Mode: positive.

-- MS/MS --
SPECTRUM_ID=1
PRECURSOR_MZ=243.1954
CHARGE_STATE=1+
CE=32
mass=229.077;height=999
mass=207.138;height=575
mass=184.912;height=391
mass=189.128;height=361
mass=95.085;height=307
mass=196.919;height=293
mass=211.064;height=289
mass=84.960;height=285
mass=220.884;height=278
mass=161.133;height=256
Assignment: Small ions: 95.085 C7H11+. The spectrum may be mixed. RT 12.2 min.

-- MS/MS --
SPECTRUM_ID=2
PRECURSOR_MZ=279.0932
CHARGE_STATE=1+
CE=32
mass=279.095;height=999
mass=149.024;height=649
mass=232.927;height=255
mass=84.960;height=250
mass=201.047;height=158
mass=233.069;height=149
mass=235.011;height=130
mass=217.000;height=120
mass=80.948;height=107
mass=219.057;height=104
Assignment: Ion formula probably C18H16OP+. Much of the strong signal is not assigned to this ion. The spectrum may be mixed. RT 12.2 min.

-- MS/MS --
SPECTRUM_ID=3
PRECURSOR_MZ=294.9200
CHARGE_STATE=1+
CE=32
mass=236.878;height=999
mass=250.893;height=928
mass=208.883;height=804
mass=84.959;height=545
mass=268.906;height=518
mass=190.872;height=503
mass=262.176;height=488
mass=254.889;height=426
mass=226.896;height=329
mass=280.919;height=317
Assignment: Likely inorganic or metal-containing ion. The spectrum may be mixed. RT 12.2 min.

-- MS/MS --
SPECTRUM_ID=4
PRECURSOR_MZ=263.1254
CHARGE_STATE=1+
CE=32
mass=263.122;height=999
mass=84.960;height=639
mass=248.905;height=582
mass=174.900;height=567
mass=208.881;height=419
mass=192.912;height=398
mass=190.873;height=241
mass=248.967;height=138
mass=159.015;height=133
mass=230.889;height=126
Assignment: Likely inorganic or metal-containing ion. The spectrum may be mixed. RT 12.2 min.

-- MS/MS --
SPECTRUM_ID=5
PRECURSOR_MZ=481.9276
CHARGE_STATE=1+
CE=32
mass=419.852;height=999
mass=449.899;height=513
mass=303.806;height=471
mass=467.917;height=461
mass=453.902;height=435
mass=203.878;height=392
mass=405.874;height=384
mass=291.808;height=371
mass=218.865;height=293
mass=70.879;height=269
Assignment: Likely inorganic or metal-containing ion. RT 12.2 min.

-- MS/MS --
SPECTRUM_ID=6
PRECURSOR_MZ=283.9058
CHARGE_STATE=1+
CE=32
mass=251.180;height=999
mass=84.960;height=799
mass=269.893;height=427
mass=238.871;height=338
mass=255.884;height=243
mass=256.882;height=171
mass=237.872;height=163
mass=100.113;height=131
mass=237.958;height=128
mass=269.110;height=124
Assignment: Likely inorganic or metal-containing ion. The spectrum may be mixed. RT 12.2 min.

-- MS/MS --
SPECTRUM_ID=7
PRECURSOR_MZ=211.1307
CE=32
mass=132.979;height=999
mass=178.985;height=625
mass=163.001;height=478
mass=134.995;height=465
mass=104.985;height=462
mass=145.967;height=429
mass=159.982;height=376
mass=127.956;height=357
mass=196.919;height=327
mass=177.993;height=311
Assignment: Ion formula probably C10H20NaO3+. The call may need more than this one scan. Much of the strong signal is not assigned to this ion. RT 12.2 min.

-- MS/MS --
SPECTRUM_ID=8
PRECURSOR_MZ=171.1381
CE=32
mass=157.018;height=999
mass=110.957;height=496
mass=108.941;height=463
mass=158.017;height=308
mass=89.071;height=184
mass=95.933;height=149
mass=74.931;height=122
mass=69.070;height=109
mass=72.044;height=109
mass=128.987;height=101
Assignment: Ion formula probably C10H19O2+. The call may need more than this one scan. Much of the strong signal is not assigned to this ion. The spectrum may be mixed. RT 12.2 min.

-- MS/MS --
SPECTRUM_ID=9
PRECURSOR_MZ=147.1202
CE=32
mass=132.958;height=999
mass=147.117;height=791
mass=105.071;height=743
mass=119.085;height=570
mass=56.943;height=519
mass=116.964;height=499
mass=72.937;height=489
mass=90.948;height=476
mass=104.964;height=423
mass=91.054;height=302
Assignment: Unassigned. The spectrum may be mixed. RT 12.2 min.

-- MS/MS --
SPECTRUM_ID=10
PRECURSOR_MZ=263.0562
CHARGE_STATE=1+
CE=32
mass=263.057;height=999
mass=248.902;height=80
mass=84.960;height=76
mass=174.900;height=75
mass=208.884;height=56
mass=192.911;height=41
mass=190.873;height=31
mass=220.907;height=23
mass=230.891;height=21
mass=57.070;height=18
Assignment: Likely inorganic or metal-containing ion. RT 12.2 min.

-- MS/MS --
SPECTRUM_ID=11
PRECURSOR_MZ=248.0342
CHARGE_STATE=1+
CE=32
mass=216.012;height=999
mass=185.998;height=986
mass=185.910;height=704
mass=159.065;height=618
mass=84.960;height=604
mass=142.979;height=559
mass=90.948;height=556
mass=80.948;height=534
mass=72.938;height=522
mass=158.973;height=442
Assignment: Likely inorganic or metal-containing ion. RT 12.2 min.

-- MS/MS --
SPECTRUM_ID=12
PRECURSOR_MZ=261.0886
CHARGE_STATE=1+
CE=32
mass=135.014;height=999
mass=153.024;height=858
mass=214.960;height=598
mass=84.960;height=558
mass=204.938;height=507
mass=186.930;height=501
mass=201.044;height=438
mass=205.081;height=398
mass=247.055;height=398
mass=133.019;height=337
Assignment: Ion formula probably C16H14NaO2+. Another ion of the same compound would help confirm this. The spectrum may be mixed. RT 12.2 min.

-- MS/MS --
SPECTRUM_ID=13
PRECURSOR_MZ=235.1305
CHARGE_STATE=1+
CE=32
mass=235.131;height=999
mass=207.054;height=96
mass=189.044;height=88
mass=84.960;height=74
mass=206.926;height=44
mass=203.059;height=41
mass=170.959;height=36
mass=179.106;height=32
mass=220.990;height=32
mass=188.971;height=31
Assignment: The ion is C12H20NaO3+. Another ion of the same compound would help confirm this. RT 12.2 min.

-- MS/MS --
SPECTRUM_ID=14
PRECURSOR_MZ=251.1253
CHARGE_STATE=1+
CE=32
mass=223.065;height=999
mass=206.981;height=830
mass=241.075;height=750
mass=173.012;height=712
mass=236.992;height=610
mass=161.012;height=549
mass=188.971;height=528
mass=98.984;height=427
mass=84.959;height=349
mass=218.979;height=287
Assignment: Unassigned. The spectrum may be mixed. RT 12.2 min.

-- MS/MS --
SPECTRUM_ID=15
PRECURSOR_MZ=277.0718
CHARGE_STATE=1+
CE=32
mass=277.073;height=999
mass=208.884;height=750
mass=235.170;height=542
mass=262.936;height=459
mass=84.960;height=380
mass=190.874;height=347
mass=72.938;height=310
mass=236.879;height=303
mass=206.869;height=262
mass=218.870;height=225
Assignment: Likely inorganic or metal-containing ion. This scan alone may not settle the call. The spectrum may be mixed. RT 12.2 min.

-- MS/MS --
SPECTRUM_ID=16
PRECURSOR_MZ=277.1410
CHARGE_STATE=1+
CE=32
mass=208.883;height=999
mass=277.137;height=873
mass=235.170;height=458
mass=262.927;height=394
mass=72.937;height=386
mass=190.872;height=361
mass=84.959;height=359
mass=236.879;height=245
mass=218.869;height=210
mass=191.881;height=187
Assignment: Likely inorganic or metal-containing ion. The spectrum may be mixed. RT 12.2 min.

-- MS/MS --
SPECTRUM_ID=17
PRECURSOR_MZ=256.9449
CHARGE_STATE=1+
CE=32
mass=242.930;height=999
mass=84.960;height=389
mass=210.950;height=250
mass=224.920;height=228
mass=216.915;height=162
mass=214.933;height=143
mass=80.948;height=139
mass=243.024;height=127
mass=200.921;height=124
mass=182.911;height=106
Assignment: Likely inorganic or metal-containing ion. The spectrum may be mixed. RT 12.2 min.

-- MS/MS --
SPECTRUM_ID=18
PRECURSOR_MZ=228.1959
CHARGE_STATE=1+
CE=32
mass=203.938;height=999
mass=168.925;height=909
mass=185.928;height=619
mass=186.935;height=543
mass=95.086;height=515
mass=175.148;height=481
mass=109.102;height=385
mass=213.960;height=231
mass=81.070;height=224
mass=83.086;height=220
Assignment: The ion is C13H26NO2+. Much of the strong signal is not assigned to this ion. RT 12.2 min.

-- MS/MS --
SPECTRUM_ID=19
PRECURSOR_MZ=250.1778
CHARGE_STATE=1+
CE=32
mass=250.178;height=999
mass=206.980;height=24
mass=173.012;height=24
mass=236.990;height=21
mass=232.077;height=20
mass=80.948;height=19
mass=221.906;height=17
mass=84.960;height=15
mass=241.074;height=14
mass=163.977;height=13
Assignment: The ion is C13H25NNaO2+. Another ion of the same compound would help confirm this. RT 12.2 min.

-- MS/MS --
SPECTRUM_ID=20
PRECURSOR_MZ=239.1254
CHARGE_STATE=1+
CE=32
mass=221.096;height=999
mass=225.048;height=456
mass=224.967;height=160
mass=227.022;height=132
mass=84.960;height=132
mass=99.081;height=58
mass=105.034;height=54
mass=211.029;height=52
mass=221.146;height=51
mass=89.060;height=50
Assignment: Likely siloxane background ion. This scan alone may not settle the call. The spectrum may be mixed. RT 12.3 min.

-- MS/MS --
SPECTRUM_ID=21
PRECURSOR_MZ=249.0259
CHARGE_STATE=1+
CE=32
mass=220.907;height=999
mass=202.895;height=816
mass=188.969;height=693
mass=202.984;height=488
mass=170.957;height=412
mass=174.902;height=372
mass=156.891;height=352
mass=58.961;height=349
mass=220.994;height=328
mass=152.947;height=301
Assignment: Likely inorganic or metal-containing ion. The spectrum may be mixed. RT 12.3 min.

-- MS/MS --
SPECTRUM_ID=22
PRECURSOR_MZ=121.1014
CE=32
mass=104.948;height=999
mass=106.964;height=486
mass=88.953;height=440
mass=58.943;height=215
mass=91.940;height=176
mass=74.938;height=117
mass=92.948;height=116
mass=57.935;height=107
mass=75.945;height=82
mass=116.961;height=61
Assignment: Likely inorganic or metal-containing ion. The spectrum may be mixed. RT 12.3 min.

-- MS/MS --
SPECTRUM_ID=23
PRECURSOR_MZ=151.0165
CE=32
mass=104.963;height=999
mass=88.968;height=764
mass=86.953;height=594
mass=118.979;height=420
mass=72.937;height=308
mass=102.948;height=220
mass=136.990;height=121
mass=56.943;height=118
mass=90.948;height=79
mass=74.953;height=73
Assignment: Likely inorganic or metal-containing ion. The spectrum may be mixed. RT 12.3 min.

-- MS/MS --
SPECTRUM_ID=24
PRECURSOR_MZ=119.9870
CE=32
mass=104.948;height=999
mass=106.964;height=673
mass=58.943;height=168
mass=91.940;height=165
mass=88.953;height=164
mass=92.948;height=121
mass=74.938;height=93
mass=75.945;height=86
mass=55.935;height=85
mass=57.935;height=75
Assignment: Likely inorganic or metal-containing ion. The spectrum may be mixed. RT 12.3 min.

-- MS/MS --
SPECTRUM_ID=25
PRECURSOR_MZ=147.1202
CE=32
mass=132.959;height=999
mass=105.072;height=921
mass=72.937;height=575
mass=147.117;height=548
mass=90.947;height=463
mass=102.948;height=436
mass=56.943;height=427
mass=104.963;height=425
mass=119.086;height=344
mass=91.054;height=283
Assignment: Losses from the precursor: C3H6 to 105.072. The spectrum may be mixed. RT 12.3 min.

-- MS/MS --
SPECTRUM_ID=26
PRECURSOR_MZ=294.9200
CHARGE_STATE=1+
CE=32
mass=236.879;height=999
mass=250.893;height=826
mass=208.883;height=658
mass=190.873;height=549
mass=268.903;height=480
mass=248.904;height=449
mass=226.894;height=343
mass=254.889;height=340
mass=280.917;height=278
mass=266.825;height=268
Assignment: Likely inorganic or metal-containing ion. The spectrum may be mixed. RT 12.3 min.

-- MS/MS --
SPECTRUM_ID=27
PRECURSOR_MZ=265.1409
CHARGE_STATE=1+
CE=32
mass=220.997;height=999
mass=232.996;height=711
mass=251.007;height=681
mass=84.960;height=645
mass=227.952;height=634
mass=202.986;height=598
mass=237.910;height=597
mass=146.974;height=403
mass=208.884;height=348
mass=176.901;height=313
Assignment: Ion formula probably C13H22NaO4+. Another ion of the same compound would help confirm this. The spectrum may be mixed. RT 12.3 min.

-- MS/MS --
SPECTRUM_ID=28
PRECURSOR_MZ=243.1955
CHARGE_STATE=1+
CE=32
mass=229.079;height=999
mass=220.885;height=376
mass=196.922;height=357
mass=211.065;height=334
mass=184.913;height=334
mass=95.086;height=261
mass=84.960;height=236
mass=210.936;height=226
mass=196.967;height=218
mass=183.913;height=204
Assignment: Small ions: 95.086 C7H11+. The spectrum may be mixed. RT 12.3 min.

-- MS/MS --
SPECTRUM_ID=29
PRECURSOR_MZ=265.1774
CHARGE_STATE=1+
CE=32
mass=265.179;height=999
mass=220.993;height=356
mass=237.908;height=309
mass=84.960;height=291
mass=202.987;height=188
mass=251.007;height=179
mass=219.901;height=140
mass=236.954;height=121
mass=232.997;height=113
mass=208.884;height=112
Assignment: Unassigned. The spectrum may be mixed. RT 12.3 min.

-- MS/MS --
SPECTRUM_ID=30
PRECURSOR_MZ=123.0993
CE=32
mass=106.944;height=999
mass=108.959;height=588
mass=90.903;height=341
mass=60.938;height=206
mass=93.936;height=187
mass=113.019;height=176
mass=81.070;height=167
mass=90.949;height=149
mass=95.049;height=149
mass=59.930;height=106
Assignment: Unknown. The spectrum may be mixed. RT 12.3 min.

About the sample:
Organism: Homo sapiens
MS platform: Thermo Q Exactive HF-X Orbitrap
Run type: standard
Material: NIST SRM 1950 blood plasma
Sample: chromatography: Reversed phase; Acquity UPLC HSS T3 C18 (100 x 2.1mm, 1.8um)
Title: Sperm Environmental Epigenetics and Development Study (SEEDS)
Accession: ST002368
